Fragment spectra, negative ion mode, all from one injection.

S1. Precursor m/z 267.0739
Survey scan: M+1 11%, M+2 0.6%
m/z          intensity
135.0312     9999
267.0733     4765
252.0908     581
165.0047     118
Likely formula C10H12N4O5 ([M-H]-, ion C10H11N4O5-). Estimated probability 0.84. RT 3.0 min. Collision energy 30.
Ranked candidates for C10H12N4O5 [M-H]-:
- Inosine, O=c1nc[nH]c2c1ncn2C1OC(CO)C(O)C1O: 38%
- Allopurinol riboside, OCC1OC(n2ncc3c(O)ncnc32)C(O)C1O: 11%
- none of these: 51%
Peak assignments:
- 135.0312 = C5H3N4O-
- 267.0733 = C10H11N4O5- precursor

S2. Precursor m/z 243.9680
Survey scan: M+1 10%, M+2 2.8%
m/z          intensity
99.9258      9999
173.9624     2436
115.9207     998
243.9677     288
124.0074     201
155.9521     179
Reads as inorganic or metal-containing ion. Estimated probability 0.80. RT 2.6 min. Collision energy 30.

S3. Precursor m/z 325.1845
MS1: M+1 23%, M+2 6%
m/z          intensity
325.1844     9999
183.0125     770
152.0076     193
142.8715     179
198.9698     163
Best ion formula, uncertain: C18H29O3S-. Estimated probability 0.55. RT 4.3 min. Collision energy 30.
Ranked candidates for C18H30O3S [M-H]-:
- Dodecylbenzenesulfonic acid, CCCCCCCCCCCCc1ccc(S(=O)(=O)O)cc1: 30%
- 2-dodecylbenzenesulfonic acid, CCCCCCCCCCCCc1ccccc1S(=O)(=O)O: 4%
- 4-dodecan-3-ylbenzenesulfonic acid, CCCCCCCCCC(CC)c1ccc(S(=O)(=O)O)cc1: 4%
- none of these: 62%
Peak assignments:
- 183.0125 = C8H7O3S-
- 325.1844 = C18H29O3S- precursor

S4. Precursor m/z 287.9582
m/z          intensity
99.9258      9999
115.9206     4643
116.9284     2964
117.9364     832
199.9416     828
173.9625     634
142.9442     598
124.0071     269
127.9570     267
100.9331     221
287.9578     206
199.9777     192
Reads as inorganic or metal-containing ion. Estimated probability 0.80. RT 2.8 min. Collision energy 30.

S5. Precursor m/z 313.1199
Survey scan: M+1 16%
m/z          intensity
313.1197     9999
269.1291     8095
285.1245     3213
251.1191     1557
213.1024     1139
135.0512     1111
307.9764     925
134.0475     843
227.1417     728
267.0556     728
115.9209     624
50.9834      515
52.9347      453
Formula candidates: C17H17N2O4- 0.61. If right, neutral C17H18N2O4, [M-H]-. Under C17H17N2O4-: peaks explained: 285.1245 C16H17N2O3-, 269.1291 C16H17N2O2-, 251.1191 C16H15N2O-, 213.1024 C13H13N2O-. Mass differences fit CO to 285.1245, CO2 to 269.1291. RT 2.5 min. Collision energy 30.

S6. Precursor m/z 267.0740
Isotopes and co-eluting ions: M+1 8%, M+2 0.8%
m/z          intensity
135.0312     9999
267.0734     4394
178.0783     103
Best ion formula, uncertain: C10H11N4O5-. Estimated probability 0.54. RT 3.2 min. Collision energy 30.
Ranked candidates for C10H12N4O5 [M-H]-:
- Inosine, O=c1nc[nH]c2c1ncn2C1OC(CO)C(O)C1O: 38%
- Allopurinol riboside, OCC1OC(n2ncc3c(O)ncnc32)C(O)C1O: 4%
- none of these: 58%
Peak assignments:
- 135.0312 = C5H3N4O-
- 267.0734 = C10H11N4O5- precursor

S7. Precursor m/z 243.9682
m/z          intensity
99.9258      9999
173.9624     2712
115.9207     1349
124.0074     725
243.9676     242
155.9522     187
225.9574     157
Reads as inorganic or metal-containing ion. Estimated probability 0.80. RT 2.9 min. Collision energy 30.

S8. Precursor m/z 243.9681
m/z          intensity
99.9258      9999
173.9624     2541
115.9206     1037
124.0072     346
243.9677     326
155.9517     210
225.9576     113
Reads as inorganic or metal-containing ion. Estimated probability 0.80. RT 2.8 min. Collision energy 30.

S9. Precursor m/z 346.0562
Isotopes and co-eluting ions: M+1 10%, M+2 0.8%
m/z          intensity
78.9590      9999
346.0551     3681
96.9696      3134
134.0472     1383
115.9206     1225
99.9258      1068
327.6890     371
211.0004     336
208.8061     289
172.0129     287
[M-H]- of C10H14N5O7P, probably adenosine 5'-monophosphate, Nc1ncnc2c1ncn2C1OC(COP(=O)(O)O)C(O)C1O. Likely class: Purine nucleotides. Estimated probability 0.84. RT 3.0 min. Collision energy 30.
Ranked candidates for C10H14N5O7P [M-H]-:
- adenosine 5'-monophosphate, Nc1ncnc2c1ncn2C1OC(COP(=O)(O)O)C(O)C1O: 84%
- none of these: 16%
Peak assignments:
- 78.9590 = O3P- metaphosphate
- 96.9696 = H2O4P- dihydrogen phosphate
- 134.0472 = C5H4N5- deprotonated adenine
- 346.0551 = C10H13N5O7P- precursor

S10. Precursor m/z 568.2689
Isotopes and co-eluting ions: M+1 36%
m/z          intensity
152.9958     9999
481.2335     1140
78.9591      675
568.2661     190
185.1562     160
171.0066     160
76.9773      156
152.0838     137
A weak lead: LPS 22:6, C28H44NO9P, [M-H]-. Estimated probability 0.55. RT 4.2 min. Collision energy 30.
Peak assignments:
- 78.9591 = O3P-
- 152.9958 = C3H6O5P-
- 568.2661 = C28H43NO9P- precursor

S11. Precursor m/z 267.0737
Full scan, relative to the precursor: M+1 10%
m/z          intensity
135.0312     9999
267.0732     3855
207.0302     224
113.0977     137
Tentatively Inosine, O=c1nc[nH]c2c1ncn2C1OC(CO)C(O)C1O or a related isomer (C10H12N4O5, [M-H]-). Estimated probability 0.56. RT 3.3 min. Collision energy 30.
Ranked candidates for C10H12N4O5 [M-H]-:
- Inosine, O=c1nc[nH]c2c1ncn2C1OC(CO)C(O)C1O: 38%
- Allopurinol riboside, OCC1OC(n2ncc3c(O)ncnc32)C(O)C1O: 14%
- O=c1c2[nH]cnc2ncn1C1OC(CO)C(O)C1O: 4%
- none of these: 44%
Peak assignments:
- 135.0312 = C5H3N4O-
- 267.0732 = C10H11N4O5- precursor

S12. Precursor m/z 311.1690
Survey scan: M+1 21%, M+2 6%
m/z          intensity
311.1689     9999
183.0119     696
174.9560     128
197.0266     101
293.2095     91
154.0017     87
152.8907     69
Likely formula C17H28O3S ([M-H]-, ion C17H27O3S-). Likely class: Benzene and substituted derivatives. A better scan would help confirm this. Estimated probability 0.93. RT 4.3 min. Collision energy 30.
Ranked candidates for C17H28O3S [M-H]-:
- 4-undecan-3-ylbenzenesulfonic acid, CCCCCCCCC(CC)c1ccc(S(=O)(=O)O)cc1: 11%
- 4-undecan-6-ylbenzenesulfonic acid, CCCCCC(CCCCC)c1ccc(S(=O)(=O)O)cc1: 10%
- 4-undecan-2-ylbenzenesulfonic acid, CCCCCCCCCC(C)c1ccc(S(=O)(=O)O)cc1: 6%
- C11-LAS, CCCCCCC(CCCC)c1ccc(S(=O)(=O)O)cc1: 4%
- none of these: 69%
Peak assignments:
- 183.0119 = C8H7O3S-
- 311.1689 = C17H27O3S- precursor

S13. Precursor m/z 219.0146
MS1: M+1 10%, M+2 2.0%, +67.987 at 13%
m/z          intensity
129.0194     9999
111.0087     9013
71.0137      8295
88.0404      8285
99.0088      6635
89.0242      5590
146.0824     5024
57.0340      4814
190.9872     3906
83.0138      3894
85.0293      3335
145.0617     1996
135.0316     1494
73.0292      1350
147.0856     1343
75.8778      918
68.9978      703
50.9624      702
Ion formula C7H7O8-; adduct and structure open. A better scan would help confirm this. Estimated probability 0.97. RT 2.4 min. Collision energy 30.
Peak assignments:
- 57.0340 = C3H5O-
- 68.9978 = C3HO2-
- 71.0137 = C3H3O2-
- 73.0292 = C3H5O2-
- 83.0138 = C4H3O2-
- 85.0293 = C4H5O2-
- 89.0242 = C3H5O3-
- 99.0088 = C4H3O3-
- 111.0087 = C5H3O3-
- 129.0194 = C5H5O4- (C2H2O4 lost)

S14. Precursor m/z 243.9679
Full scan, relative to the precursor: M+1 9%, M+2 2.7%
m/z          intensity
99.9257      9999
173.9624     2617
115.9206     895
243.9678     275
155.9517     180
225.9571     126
Reads as inorganic or metal-containing ion. Estimated probability 0.80. RT 2.4 min. Collision energy 30.

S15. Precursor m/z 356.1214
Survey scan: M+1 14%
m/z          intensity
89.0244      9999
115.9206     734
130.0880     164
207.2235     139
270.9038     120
Best ion formula, uncertain: C13H18N5O7-. Estimated probability 0.51. RT 2.4 min. Collision energy 30.
Ranked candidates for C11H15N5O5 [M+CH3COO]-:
- 7-Methylguanosine, C[n+]1cn(C2OC(CO)C(O)C2O)c2nc(N)[n-]c(=O)c21: 27%
- none of these: 73%
Peak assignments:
- 89.0244 = C3H5O3-

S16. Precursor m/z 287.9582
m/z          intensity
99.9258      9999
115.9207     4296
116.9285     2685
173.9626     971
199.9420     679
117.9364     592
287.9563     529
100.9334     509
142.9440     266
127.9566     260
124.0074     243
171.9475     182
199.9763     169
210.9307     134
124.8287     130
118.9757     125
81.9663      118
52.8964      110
Reads as inorganic or metal-containing ion. Estimated probability 0.80. RT 2.6 min. Collision energy 30.

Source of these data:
Mass spectrometer: Thermo Q Exactive Orbitrap
Preparation in this study: Heart tissue (15 mg) extracted with 90% isopropanol, dried, reconstituted in acetonitrile/isopropanol/water with Splash Lipidomix standards. C18 reversed-phase UHPLC, Q Exactive Orbitrap, data-dependent MS/MS, positive and negative mode in separate runs.
Run type: pooled QC
Method: negative mode
Sample metadata: chromatography: Reversed phase; Imtakt Cadenza CD-C18 (150 x 2.1mm, 3um); sample source: Heart; material: Heart
Data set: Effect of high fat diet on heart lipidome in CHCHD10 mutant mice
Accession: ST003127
